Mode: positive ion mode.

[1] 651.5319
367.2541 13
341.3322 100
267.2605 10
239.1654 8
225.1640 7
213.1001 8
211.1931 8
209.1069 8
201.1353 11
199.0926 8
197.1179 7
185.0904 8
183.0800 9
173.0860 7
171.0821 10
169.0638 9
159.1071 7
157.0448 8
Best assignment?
Ion formula C43H71O4+; adduct and structure open. A better scan would help confirm this. Much of the strong signal is not assigned to this ion. RT = 55.5 min

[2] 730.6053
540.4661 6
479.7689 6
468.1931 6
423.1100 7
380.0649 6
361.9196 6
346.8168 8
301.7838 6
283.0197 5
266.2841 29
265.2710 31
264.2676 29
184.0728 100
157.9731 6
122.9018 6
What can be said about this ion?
A weak lead: CerP 42:1;O2, C42H84NO6P, [M+H]+. Confidence 0.51. RT = 55.6 min.
Peaks:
266.2841: C18H36N+
264.2676: C18H34N+
184.0728: C5H15NO4P+

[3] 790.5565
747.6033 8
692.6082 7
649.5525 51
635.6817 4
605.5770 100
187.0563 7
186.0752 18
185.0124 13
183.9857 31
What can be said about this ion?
Best ion formula, uncertain: C42H81NO10P+. Confidence 0.55. RT = 54.9 min.
Peaks:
649.5525: C37H78O6P+
186.0752: C8H12NO4+

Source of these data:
Source: Mus musculus
Instrument: LTQ Orbitrap Velos
Preparation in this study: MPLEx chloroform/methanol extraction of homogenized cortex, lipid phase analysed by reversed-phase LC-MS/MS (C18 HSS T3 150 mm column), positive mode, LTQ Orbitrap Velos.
Extract: MPLEx chloroform/methanol, lipid phase
Strain: C57BL/6J
Treatment: wild-type West Nile virus
Time: 2 days
Method: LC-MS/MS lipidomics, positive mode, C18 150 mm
Material: brain cortex
Study: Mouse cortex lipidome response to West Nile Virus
